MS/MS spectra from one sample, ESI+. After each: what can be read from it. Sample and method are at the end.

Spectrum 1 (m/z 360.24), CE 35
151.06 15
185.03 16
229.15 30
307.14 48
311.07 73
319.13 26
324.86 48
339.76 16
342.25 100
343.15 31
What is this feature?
Ion formula probably C18H34NO6+. The call may need more than this one scan. The spectrum may be mixed. Retention time: 62.3 min.

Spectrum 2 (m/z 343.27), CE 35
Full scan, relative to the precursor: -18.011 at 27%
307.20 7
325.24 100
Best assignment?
Ion formula probably C20H39O2S+. The call may need more than this one scan. Retention time: 62.4 min.

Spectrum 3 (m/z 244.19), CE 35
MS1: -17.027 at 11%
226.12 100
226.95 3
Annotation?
Ion formula probably C13H26NO3+. The call may need more than this one scan. Retention time: 62.5 min.

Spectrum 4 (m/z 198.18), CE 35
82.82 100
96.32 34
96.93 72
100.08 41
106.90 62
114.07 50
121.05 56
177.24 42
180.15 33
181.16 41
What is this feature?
Ion formula probably C12H24NO+. The call may need more than this one scan. Retention time: 62.6 min.

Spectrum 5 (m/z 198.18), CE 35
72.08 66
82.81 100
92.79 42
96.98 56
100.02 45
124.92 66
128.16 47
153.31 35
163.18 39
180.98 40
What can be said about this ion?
Ion formula probably C12H24NO+. The call may need more than this one scan. Retention time: 62.6 min.

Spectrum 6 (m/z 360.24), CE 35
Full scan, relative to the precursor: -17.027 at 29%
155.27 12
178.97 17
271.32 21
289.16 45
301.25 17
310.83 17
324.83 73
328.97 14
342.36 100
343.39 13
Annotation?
Ion formula probably C18H34NO6+. The call may need more than this one scan. Retention time: 62.8 min.

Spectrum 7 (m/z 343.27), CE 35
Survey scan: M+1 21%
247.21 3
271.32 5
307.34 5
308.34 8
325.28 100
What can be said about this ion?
Ion formula probably C20H39O2S+. The call may need more than this one scan. Retention time: 62.8 min.

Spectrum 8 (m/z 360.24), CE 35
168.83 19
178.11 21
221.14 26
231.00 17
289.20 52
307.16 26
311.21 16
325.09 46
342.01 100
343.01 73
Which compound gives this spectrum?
Ion formula probably C18H34NO6+. The call may need more than this one scan. The spectrum may be mixed. Retention time: 63.2 min.

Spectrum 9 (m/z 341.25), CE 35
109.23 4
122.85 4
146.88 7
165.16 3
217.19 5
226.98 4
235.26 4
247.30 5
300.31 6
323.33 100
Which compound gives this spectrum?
Ion formula probably C23H33O2+. The call may need more than this one scan. The spectrum may be mixed. Retention time: 63.2 min.

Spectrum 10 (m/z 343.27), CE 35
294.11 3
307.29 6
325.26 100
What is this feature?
Ion formula probably C20H39O2S+. The call may need more than this one scan. Retention time: 63.3 min.

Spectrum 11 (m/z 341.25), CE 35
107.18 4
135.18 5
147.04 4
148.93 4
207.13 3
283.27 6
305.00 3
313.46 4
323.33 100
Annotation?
Ion formula probably C23H33O2+. The call may need more than this one scan. The spectrum may be mixed. Retention time: 63.3 min.

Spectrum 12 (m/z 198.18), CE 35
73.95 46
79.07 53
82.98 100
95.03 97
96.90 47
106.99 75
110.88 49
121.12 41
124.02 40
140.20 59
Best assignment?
Ion formula probably C12H24NO+. The call may need more than this one scan. Retention time: 63.4 min.

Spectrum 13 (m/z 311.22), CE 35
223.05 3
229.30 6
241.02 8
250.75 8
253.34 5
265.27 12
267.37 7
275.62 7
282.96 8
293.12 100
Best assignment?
Ion formula probably C18H31O4+. The call may need more than this one scan. Retention time: 63.6 min.

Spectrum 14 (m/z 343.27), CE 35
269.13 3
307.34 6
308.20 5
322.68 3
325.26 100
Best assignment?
Ion formula probably C20H39O2S+. The call may need more than this one scan. The spectrum may be mixed. Retention time: 63.8 min.

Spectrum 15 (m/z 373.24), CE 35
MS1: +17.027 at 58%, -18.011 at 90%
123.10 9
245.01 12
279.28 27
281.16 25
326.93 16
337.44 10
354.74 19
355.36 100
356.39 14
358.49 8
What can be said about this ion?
Ion formula probably C23H33O4+. The call may need more than this one scan. Retention time: 63.9 min.

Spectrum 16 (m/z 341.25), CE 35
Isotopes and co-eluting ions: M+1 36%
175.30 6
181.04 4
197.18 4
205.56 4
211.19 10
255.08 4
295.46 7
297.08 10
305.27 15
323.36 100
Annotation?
Ion formula probably C23H33O2+. The call may need more than this one scan. Retention time: 64.1 min.

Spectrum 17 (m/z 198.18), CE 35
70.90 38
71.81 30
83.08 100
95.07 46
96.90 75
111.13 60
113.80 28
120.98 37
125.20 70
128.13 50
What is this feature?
Ion formula probably C12H24NO+. The call may need more than this one scan. The spectrum may be mixed. Retention time: 64.3 min.

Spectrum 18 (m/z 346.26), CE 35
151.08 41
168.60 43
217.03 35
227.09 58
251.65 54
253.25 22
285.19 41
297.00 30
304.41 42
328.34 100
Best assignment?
Ion formula probably C18H36NO5+. The call may need more than this one scan. Retention time: 64.4 min.

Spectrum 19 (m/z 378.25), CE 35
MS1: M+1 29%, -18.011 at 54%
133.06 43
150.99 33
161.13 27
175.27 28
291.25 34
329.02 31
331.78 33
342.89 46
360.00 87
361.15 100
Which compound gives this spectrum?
Ion formula probably C18H36NO7+. The call may need more than this one scan. Retention time: 64.4 min.

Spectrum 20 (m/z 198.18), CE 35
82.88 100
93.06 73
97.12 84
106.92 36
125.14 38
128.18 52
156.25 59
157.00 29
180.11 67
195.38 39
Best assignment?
Ion formula probably C12H24NO+. The call may need more than this one scan. Retention time: 64.7 min.

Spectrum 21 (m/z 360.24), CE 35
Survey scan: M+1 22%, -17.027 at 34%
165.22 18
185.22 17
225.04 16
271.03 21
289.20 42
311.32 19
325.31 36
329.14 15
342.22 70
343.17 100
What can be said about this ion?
Ion formula probably C18H34NO6+. The call may need more than this one scan. Retention time: 64.8 min.

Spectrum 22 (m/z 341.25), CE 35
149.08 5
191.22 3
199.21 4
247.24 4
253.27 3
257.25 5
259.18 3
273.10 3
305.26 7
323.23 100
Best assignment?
Ion formula probably C23H33O2+. The call may need more than this one scan. Retention time: 64.9 min.

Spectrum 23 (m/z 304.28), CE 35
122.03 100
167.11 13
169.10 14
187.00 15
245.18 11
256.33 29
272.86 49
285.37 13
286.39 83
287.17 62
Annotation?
Ion formula probably C17H38NO3+. The call may need more than this one scan. Retention time: 65.0 min.

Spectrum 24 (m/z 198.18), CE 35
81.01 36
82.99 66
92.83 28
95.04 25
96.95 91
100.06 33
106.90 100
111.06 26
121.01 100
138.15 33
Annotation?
Ion formula probably C12H24NO+. The call may need more than this one scan. The spectrum may be mixed. Retention time: 65.1 min.

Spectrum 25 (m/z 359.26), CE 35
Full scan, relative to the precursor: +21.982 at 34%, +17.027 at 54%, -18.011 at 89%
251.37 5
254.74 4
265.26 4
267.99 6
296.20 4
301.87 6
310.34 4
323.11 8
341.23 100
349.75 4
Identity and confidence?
Ion formula probably C23H35O3+. The call may need more than this one scan. Retention time: 65.1 min.

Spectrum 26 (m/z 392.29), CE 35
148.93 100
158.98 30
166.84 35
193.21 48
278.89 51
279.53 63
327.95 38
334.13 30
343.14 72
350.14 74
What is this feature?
Ion formula probably C22H38N3O3+. The call may need more than this one scan. The spectrum may be mixed. Retention time: 65.1 min.

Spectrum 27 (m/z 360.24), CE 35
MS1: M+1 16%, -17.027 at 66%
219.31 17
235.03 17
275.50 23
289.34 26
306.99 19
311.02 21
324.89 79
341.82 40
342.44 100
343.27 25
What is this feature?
Ion formula probably C18H34NO6+. The call may need more than this one scan. Retention time: 65.3 min.

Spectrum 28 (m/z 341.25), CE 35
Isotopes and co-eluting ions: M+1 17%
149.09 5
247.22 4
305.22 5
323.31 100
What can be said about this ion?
Ion formula probably C23H33O2+. The call may need more than this one scan. Retention time: 65.3 min.

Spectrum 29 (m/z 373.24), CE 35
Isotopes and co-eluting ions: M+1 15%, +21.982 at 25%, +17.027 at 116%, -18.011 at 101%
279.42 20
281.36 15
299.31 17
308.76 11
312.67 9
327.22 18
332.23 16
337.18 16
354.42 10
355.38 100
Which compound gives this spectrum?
Ion formula probably C23H33O4+. The call may need more than this one scan. Retention time: 65.4 min.

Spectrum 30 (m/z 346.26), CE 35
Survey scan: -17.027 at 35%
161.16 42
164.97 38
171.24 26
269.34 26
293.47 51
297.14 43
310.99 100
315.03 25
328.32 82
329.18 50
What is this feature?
Ion formula probably C18H36NO5+. The call may need more than this one scan. Retention time: 65.4 min.

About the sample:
Instrument: LTQ-FT (Thermo Fisher Scientific)
Run details: a blank or control run
Project: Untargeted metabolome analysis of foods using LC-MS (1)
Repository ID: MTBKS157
